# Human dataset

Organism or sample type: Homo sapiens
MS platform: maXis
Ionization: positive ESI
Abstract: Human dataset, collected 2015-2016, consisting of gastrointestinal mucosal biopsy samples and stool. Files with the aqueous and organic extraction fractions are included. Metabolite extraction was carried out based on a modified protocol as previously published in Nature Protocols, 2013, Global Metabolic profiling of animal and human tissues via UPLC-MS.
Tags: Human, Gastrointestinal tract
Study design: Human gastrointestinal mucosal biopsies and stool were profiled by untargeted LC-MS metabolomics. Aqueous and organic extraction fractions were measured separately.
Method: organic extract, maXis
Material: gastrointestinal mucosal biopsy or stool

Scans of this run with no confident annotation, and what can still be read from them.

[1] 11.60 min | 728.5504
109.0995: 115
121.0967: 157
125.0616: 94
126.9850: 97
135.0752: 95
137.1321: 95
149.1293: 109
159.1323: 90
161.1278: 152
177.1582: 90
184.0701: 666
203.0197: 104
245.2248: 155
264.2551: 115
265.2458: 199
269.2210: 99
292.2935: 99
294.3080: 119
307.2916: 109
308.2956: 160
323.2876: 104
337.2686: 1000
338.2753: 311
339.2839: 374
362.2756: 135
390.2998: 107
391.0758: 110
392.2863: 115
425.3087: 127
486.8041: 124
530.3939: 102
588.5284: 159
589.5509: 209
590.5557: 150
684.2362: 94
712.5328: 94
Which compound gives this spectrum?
Composition C41H79NO7P+; not identified further. A better scan would help confirm this.

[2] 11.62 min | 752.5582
93.0689: 47 [C7H9+]
95.0853: 47 [C7H11+]
96.0923: 65
109.1002: 43 [C8H13+]
119.0838: 75 [C9H11+]
121.1029: 43
123.1153: 43 [C9H15+]
131.0858: 44 [C10H11+]
137.1326: 61 [C10H17+]
145.1032: 75
171.1155: 47 [C13H15+]
184.0725: 1000
185.0768: 170
186.0766: 106
187.1529: 42
203.1794: 112 [C15H23+]
289.2517: 43 [C20H33O+]
294.3156: 76 [C20H40N+]
307.2999: 116 [C21H39O+]
312.3293: 63
331.2772: 46
361.2742: 189 [C23H37O3+]
361.3564: 44
362.2773: 104 [C19H41NO3P+]
363.2880: 290 [C23H39O3+]
364.2585: 43 [C18H39NO4P+]
364.2899: 60
387.2834: 63
392.2921: 128
467.3173: 54
606.5557: 70
607.5568: 112
608.5596: 148 [C38H74NO4+]
612.5394: 58
613.5546: 47 [C41H73O3+]
Annotation?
Tentative composition C43H79NO7P+. Likely class: Glycerophospholipids.

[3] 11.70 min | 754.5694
124.9994: 45 [C2H6O4P+]
184.0725: 1000
307.2977: 46 [C21H39O+]
361.2709: 145 [C23H37O3+]
362.2760: 54
363.2878: 156 [C23H39O3+]
364.2910: 60
392.2917: 72
613.5491: 45 [C41H73O3+]
Annotation?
Tentative composition C43H81NO7P+.

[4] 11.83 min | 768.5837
120.9655: 52
146.9808: 174
164.0072: 84
184.0730: 1000
563.5397: 107 [C37H71O3+]
564.5446: 54
585.5212: 62 [C39H69O3+]
627.5330: 91 [C41H71O4+]
628.5386: 42
631.5648: 126 [C41H75O4+]
709.5159: 176 [C41H74O7P+ (loss of C3H9N)]
710.5177: 129
768.5852: 155 [precursor]
What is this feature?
Probably PC O-36:4, C44H82NO7P, as [M+H]+. A better scan would help confirm this.

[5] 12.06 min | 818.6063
146.9817: 149
179.1805: 43
184.0739: 1000
185.0766: 91
186.0780: 58
605.5446: 58
606.5546: 58
630.5554: 87
631.5701: 71
632.5724: 82
633.5811: 104 [C41H77O4+]
634.5887: 58
635.5411: 45 [C43H71O3+]
759.5375: 135
760.5350: 45
761.5594: 42
763.5390: 40
818.6064: 64 [precursor]
Identity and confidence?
Likely formula C48H84NO7P ([M+H]+, ion C48H85NO7P+). Likely class: Glycerophospholipids.

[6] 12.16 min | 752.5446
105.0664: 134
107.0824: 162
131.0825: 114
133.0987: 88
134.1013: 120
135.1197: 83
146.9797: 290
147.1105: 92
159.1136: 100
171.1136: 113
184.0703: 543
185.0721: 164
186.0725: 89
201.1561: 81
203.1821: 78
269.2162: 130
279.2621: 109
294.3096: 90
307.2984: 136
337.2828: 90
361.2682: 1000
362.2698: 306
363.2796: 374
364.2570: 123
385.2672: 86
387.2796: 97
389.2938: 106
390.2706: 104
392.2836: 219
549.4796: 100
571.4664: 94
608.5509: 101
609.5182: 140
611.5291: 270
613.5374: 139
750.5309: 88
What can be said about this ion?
Tentative composition C39H79NO10P+. A better scan would help confirm this.

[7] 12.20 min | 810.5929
124.9977: 40
146.9807: 819
184.0717: 1000
185.0751: 93
207.9956: 71
467.2479: 53
605.5463: 191 [C39H73O4+]
606.5471: 99
625.5116: 48
627.5284: 381
628.5294: 132
629.5353: 53
751.5185: 368 [C43H76O8P+ (loss of C3H9N)]
752.5205: 162
810.5923: 589 [precursor]
Identity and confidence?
Probably PC 38:4, C46H84NO8P, as [M+H]+. A better scan would help confirm this.

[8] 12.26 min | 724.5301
97.0647: 64 [C6H9O+]
105.0699: 93 [C8H9+]
107.0852: 74 [C8H11+]
117.0686: 50 [C9H9+]
119.0851: 82 [C9H11+]
121.1037: 55
129.0545: 101 [C6H9O3+]
137.1320: 76 [C10H17+]
145.1005: 59 [C11H13+]
147.1172: 89 [C11H15+]
149.1291: 53
157.1003: 74 [C12H13+]
161.1317: 75 [C12H17+]
171.1019: 49 [C9H15O3+]
172.1201: 65
175.1477: 52 [C13H19+]
184.0729: 271
185.0757: 61
185.1300: 74 [C14H17+]
203.1435: 49 [C14H19O+]
203.1780: 226 [C15H23+]
261.2593: 61
266.2835: 161 [C18H36N+]
269.2266: 109 [C20H29+]
279.2711: 84
330.2793: 114 [C22H36NO+]
337.2725: 78 [C21H37O3+]
361.2740: 1000 [C23H37O3+]
361.3288: 54 [C21H45O4+]
362.2773: 231
363.2797: 49
364.2618: 185
365.2609: 65
583.5131: 105
584.5016: 65 [C38H66NO3+]
585.5154: 49
What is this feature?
Tentative composition C41H75NO7P+. A better scan would help confirm this.

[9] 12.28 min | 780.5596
146.9825: 436 [C4H4O4P+]
184.0743: 1000
185.0775: 45
361.2753: 72
389.3066: 119
390.3118: 55
392.2978: 44
575.5068: 134
576.5096: 57
597.4911: 254
598.4935: 107
721.4824: 206 [C41H70O8P+ (loss of C3H9N)]
722.4829: 119
723.4907: 40 [C41H72O8P+ (loss of C3H7N)]
780.5590: 302 [precursor]
Which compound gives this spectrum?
A weak lead: PC 36:5, C44H78NO8P, [M+H]+.

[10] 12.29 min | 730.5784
121.1010: 56 [C9H13+]
123.1164: 51 [C9H15+]
135.1169: 84 [C10H15+]
137.1355: 61
184.0746: 1000
289.2911: 45
307.3030: 121
308.2989: 82
337.2747: 170
338.2774: 97 [C17H41NO3P+]
339.2920: 751
340.2966: 153
341.2990: 87
367.3236: 76
392.2952: 193 [C27H38NO+]
589.5549: 125 [C39H73O3+]
590.5587: 50
591.5364: 91 [C38H71O4+]
Identity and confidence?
Composition C41H81NO7P+; not identified further. Likely class: Glycerophospholipids. A better scan would help confirm this.

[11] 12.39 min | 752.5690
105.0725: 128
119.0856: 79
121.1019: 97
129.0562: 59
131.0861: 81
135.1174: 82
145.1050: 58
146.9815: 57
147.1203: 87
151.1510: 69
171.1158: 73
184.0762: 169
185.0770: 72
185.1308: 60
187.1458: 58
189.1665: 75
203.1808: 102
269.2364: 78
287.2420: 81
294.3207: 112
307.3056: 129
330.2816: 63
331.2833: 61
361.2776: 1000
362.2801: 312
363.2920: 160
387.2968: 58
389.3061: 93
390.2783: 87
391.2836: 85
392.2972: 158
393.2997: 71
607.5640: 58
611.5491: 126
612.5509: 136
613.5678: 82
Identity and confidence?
Precursor loses C2H8NO4P to 611.5491. Low-mass fragments fit 135.1174 C10H15+, 121.1019 C9H13+, 119.0856 C9H11+.

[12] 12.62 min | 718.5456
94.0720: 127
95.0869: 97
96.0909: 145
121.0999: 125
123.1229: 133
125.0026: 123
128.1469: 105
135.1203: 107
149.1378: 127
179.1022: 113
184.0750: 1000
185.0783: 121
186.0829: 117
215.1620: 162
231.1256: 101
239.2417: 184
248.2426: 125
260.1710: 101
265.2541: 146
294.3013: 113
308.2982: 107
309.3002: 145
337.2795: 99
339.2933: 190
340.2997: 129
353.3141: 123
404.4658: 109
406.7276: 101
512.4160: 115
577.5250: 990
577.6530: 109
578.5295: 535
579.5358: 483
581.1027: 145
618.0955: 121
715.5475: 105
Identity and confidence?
Precursor loses C2H8NO4P to 577.5250. Low-mass fragments fit 149.1378 C5H17N4O+.

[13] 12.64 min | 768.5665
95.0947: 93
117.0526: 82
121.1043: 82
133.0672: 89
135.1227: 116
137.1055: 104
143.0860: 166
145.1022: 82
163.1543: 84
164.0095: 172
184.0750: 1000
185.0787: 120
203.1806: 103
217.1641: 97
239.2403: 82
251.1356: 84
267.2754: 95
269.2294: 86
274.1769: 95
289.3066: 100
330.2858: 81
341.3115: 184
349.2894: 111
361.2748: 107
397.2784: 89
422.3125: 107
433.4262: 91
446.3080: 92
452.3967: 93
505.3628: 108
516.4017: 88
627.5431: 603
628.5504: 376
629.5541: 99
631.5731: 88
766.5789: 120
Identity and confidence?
Precursor loses C2H8NO4P to 627.5431. Low-mass fragments fit 163.1543 C6H19N4O+, 143.0860 C11H11+.

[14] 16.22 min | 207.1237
103.0571: 70
107.0580: 60
108.0438: 60 [C6H6NO+ (loss of C4H9N3)]
108.0772: 81
109.0420: 70
120.0830: 81
122.1063: 66
123.0372: 61
123.0901: 69 [C7H11N2+ (loss of C3H4N2O)]
124.0876: 359
125.0686: 89
125.0829: 123
127.1208: 64
136.0811: 79
144.0816: 110
147.0650: 57 [C7H7N4+ (loss of C3H8O)]
147.0916: 70 [C9H11N2+ (loss of CH4N2O)]
148.0526: 61
148.0860: 849 [C8H10N3+ (loss of C2H5NO)]
149.0715: 357 [C8H9N2O+ (loss of C2H6N2)]
150.0679: 368
151.0327: 62
151.0791: 61
153.0991: 61
160.0813: 72
161.0379: 80
161.0909: 59
163.0895: 67
163.1053: 128
164.1198: 61
165.0583: 76
165.1129: 1000 [C8H13N4+ (loss of C2H2O)]
166.0974: 161 [C8H12N3O+ (loss of C2H3N)]
177.0781: 76
177.1019: 74
194.1317: 79
Best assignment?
Tentative composition C10H15N4O+.

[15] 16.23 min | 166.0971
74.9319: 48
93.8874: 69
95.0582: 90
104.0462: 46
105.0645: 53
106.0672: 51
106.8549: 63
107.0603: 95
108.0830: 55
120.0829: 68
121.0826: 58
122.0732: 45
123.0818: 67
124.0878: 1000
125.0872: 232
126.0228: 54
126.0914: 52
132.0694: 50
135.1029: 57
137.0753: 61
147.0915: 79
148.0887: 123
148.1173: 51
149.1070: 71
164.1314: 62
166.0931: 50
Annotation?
Tentative composition C8H12N3O+.

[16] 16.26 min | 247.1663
107.0602: 96 [C6H7N2+]
124.0868: 1000 [C6H10N3+]
125.0895: 73
148.0865: 321 [C8H10N3+ (loss of C4H9N3)]
149.0884: 44
165.1129: 130 [C8H13N4+ (loss of C4H6N2)]
Identity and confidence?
Tentative composition C12H19N6+.

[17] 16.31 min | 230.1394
69.9668: 153
83.9423: 122
100.9578: 205
101.9682: 102
104.0482: 114 [C7H6N+]
107.0610: 118 [C6H7N2+]
108.0605: 120
120.9666: 127
121.0760: 114 [C7H9N2+]
124.0872: 221 [C6H10N3+]
128.0592: 102
132.0625: 112
133.0649: 245
138.1011: 114 [C7H12N3+ (loss of C5H4N2)]
140.9563: 114
145.9485: 122
147.0902: 116 [C9H11N2+ (loss of C3H5N3)]
148.0861: 1000 [C8H10N3+ (loss of C4H6N2)]
149.0733: 375
149.1186: 118
162.1014: 133 [C9H12N3+ (loss of C3H4N2)]
164.9100: 116
171.1088: 118
172.0859: 494 [C10H10N3+ (loss of C2H6N2)]
173.0921: 253
184.8886: 141
187.0953: 122 [C10H11N4+ (loss of C2H5N)]
189.1117: 484 [C10H13N4+ (loss of C2H3N)]
192.0929: 137
197.0951: 108
202.1276: 127
213.1119: 197 [C12H13N4+ (loss of NH3)]
214.1201: 139
214.1624: 106
216.0545: 106
230.1387: 681 [precursor]
Identity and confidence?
Composition C12H16N5+; not identified further. Likely class: Diazines. A better scan would help confirm this.

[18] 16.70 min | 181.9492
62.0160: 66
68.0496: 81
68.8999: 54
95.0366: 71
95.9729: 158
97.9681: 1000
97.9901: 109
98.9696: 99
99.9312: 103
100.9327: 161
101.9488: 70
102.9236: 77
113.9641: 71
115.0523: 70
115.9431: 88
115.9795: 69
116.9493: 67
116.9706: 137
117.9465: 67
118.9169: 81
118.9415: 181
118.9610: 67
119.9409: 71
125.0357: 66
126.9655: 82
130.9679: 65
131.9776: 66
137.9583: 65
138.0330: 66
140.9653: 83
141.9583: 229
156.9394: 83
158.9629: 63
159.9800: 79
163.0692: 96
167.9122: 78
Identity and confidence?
Reads as inorganic or metal-containing ion. A better scan would help confirm this.
